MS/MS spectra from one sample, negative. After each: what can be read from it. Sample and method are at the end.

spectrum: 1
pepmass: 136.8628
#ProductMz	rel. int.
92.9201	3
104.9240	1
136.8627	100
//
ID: Reads as inorganic or metal-containing ion. A better scan would help confirm this. RT = 482 s Collision energy 57.

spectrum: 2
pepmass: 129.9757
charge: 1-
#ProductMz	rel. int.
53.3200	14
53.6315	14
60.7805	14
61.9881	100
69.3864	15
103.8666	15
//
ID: Reads as inorganic or metal-containing ion. A better scan would help confirm this. RT = 482 s Collision energy 57.

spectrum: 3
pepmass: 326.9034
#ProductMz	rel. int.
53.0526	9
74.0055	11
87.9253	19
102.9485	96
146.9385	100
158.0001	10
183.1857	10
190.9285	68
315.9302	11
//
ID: Reads as inorganic or metal-containing ion. RT = 483 s Collision energy 57.

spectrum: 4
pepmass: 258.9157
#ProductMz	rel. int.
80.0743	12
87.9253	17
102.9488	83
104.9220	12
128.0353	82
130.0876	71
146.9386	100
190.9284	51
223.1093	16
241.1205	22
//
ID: Reads as inorganic or metal-containing ion. A better scan would help confirm this. RT = 483 s Collision energy 57.

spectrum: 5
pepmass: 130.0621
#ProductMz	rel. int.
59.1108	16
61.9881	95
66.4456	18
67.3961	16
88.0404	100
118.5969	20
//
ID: Ion formula C4H8N3O2-; adduct and structure open. Some main peaks are unassigned, so the spectrum may be mixed. The spectrum may be mixed. RT = 484 s Collision energy 57.

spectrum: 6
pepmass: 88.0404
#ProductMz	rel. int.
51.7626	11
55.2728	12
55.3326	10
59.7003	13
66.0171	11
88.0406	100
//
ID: Ion formula probably C3H6NO2-. A better scan would help confirm this. RT = 484 s Collision energy 57.

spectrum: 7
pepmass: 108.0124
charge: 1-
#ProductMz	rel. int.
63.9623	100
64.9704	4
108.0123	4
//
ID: [M-H]- of C2H7NO2S, probably Hypotaurine, NCCS(=O)O. RT = 484 s Collision energy 57.
Chance of each structure for C2H7NO2S [M-H]-: Hypotaurine, NCCS(=O)O (72%) | [methyl(sulfino)amino]methane, CN(C)S(=O)O (13%) | CCN[SH](=O)=O (3%) | none of these (12%)

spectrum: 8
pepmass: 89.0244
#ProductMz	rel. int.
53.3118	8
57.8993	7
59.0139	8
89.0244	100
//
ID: Ion formula C3H5O3-; adduct and structure open. Possibly formed in the source. RT = 484 s Collision energy 57.

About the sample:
Source: Homo sapiens; Rickettsia parkeri
Instrument: Thermo Q Exactive HF hybrid Orbitrap
Preparation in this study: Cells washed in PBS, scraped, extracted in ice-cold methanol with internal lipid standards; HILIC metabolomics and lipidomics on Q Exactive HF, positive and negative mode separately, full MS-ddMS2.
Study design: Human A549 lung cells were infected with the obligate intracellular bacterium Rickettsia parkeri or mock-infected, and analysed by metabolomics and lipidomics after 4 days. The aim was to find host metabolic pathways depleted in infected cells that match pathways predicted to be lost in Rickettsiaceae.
Sample: treatment: Rickettsia parkeri infection; strain: A549; time: 4 days; material: A549 cells
Data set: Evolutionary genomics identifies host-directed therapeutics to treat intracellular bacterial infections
